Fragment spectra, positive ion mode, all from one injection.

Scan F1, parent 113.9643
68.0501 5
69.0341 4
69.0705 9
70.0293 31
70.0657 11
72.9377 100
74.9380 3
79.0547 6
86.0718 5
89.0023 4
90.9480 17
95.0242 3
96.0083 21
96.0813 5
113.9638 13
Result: Formula: undetermined. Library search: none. tR 115 s.

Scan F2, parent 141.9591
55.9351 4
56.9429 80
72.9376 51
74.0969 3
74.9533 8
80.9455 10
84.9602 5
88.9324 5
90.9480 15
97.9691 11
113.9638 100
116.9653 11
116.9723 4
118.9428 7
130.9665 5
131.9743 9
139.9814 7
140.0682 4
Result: Likely iron adduct ion: FeC3H4NO2+. tR 115 s.

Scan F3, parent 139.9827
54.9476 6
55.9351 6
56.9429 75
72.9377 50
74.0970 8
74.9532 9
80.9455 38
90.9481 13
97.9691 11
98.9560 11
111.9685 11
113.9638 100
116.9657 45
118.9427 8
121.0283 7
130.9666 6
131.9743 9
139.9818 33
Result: Reads as inorganic or metal-containing ion. tR 115 s.

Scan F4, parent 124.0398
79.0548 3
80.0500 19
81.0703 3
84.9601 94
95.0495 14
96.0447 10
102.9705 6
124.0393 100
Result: Ion formula C6H6NO2+; adduct and structure open. tR 116 s.

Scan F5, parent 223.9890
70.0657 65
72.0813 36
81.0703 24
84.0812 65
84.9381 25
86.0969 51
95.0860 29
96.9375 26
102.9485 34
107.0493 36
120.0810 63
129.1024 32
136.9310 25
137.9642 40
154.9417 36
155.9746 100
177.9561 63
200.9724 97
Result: Reads as inorganic or metal-containing ion. A better scan would help confirm this. tR 116 s.

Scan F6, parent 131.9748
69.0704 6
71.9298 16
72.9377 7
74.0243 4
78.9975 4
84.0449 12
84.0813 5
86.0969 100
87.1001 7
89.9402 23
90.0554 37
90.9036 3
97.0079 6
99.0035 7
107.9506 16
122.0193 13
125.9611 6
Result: Reads as inorganic or metal-containing ion. A better scan would help confirm this. tR 117 s.

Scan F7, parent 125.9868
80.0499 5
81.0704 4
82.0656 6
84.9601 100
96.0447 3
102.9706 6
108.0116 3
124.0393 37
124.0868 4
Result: Formula: undetermined. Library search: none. tR 117 s.

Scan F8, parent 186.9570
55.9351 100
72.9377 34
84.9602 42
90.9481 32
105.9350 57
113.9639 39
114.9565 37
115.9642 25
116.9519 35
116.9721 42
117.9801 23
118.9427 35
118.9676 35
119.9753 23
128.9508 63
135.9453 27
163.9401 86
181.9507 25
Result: Reads as inorganic or metal-containing ion. tR 117 s.

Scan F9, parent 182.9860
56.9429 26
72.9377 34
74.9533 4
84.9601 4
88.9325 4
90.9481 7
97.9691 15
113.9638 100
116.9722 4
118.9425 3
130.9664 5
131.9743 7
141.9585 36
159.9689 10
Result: Reads as inorganic or metal-containing ion. tR 119 s.

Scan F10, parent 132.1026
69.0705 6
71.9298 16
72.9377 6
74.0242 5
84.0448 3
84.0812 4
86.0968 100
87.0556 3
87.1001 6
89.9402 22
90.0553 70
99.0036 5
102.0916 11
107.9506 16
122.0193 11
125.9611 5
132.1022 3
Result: Tentatively Leucine, CC(C)CC(N)C(=O)O or a related isomer (C6H13NO2, [M+H]+). Class: Carboxylic acids and derivatives. tR 121 s.
Possible structures for C6H13NO2 [M+H]+ (probability): Leucine, CC(C)CC(N)C(=O)O, p=62% | Isoleucine, CCC(C)C(N)C(=O)O, p=5% | not listed, p=33%
Annotated peaks: 132.1022 C6H14NO2+ (precursor) | 102.0916 C5H12NO+ loss of CH2O | 90.0553 C3H8NO2+ loss of C3H6 | 86.0968 C5H12N+ loss of CH2O2 | 74.0242 C2H4NO2+ loss of C4H10 | 69.0705 C5H9+ loss of CH5NO2

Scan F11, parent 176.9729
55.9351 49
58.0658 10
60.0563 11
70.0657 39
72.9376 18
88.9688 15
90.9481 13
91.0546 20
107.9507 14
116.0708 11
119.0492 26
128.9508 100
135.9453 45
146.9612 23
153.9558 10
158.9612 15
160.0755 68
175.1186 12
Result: Reads as inorganic or metal-containing ion. tR 122 s.

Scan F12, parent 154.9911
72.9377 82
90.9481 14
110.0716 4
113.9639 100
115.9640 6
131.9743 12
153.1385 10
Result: Reads as inorganic or metal-containing ion. tR 123 s.

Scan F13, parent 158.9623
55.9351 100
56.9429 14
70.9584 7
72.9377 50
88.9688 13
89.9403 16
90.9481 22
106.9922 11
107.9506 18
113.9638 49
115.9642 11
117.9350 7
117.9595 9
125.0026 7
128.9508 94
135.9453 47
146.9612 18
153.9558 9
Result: Reads as inorganic or metal-containing ion. tR 124 s.

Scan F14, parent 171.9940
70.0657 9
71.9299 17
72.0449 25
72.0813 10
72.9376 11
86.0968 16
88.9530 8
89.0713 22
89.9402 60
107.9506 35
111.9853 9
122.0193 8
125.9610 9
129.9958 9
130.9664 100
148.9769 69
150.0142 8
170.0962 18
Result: Reads as inorganic or metal-containing ion. tR 124 s.

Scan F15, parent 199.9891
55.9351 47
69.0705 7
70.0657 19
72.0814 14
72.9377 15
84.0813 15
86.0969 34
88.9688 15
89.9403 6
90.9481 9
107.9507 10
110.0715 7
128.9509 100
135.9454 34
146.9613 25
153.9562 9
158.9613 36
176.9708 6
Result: Reads as inorganic or metal-containing ion. tR 125 s.

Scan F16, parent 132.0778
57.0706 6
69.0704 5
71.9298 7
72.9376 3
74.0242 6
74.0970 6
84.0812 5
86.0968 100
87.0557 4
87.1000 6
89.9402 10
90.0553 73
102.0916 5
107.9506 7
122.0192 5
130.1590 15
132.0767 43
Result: Ion formula C7H11NNa+; adduct and structure open. Possibly formed in the source. Some main peaks are unassigned, so the spectrum may be mixed. tR 129 s.

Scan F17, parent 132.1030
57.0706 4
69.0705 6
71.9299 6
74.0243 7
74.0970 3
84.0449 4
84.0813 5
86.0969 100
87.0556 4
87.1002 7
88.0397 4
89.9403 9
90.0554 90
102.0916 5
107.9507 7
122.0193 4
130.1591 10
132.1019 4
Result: Losses from the precursor: C3H6 to 90.0554, CH2O2 to 86.0969. Small ions: 102.0916 C5H12NO+, 90.0554 C3H8NO2+, 86.0969 C5H12N+, 84.0813 C5H10N+, 74.0243 C2H4NO2+, 69.0705 C5H9+. Often a marker: 86.0969 (leucine or isoleucine immonium); isomers are possible. Formula: undetermined. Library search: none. tR 131 s.

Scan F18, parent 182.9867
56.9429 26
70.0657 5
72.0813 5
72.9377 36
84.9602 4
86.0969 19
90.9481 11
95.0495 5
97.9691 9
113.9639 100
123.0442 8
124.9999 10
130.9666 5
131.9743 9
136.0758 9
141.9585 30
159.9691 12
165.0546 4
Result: Reads as inorganic or metal-containing ion. tR 132 s.

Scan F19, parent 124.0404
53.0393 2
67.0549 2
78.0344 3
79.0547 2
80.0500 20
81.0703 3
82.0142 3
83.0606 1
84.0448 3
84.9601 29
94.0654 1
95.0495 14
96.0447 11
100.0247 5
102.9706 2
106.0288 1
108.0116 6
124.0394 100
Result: Losses from the precursor: CO to 96.0447, CO2 to 80.0500, CH2O2 to 78.0344. Small ions: 96.0447 C5H6NO+, 84.0448 C4H6NO+, 80.0500 C5H6N+, 78.0344 C5H4N+, 53.0393 C4H5+. Formula: undetermined. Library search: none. tR 132 s.

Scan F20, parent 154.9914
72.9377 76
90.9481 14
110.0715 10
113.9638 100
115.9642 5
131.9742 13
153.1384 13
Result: Likely iron adduct ion: FeC4H7N2O+. tR 134 s.

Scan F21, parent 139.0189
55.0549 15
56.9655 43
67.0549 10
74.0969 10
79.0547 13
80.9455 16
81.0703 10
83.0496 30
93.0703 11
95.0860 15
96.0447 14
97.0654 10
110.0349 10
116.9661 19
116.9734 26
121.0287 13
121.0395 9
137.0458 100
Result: Reads as inorganic or metal-containing ion. A better scan would help confirm this. tR 138 s.

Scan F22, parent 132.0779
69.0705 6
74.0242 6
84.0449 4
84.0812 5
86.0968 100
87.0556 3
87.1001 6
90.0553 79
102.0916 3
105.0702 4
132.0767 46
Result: Small ions: 90.0553 C3H8NO2+, 74.0242 C2H4NO2+, 69.0705 C5H9+. Formula: undetermined. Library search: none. tR 140 s.

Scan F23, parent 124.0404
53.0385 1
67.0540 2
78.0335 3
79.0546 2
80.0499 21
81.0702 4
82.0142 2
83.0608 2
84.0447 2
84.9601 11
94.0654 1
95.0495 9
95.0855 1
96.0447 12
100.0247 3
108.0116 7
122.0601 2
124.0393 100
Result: Losses from the precursor: CO to 96.0447, CO2 to 80.0499. Small ions: 96.0447 C5H6NO+, 84.0447 C4H6NO+, 80.0499 C5H6N+, 78.0335 C5H4N+, 53.0385 C4H5+. Formula: undetermined. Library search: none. tR 145 s.

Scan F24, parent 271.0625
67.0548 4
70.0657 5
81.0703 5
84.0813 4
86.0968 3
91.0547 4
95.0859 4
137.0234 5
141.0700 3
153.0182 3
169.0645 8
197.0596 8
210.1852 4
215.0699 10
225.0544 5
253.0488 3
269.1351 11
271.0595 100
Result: Small ions: 141.0700 C11H9+, 95.0859 C7H11+, 91.0547 C7H7+, 81.0703 C6H9+, 70.0657 C4H8N+, 67.0548 C5H7+. Often a marker: 91.0547 (benzyl or tropylium), 70.0657 (proline immonium); isomers are possible. Formula: undetermined. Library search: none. tR 146 s.

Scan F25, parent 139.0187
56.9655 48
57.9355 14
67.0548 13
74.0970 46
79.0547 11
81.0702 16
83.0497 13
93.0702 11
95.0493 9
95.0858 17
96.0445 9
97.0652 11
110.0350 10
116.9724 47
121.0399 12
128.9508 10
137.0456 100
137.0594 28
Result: Reads as inorganic or metal-containing ion. A better scan would help confirm this. tR 149 s.

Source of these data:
Mass spectrometer: Q Exactive Plus
This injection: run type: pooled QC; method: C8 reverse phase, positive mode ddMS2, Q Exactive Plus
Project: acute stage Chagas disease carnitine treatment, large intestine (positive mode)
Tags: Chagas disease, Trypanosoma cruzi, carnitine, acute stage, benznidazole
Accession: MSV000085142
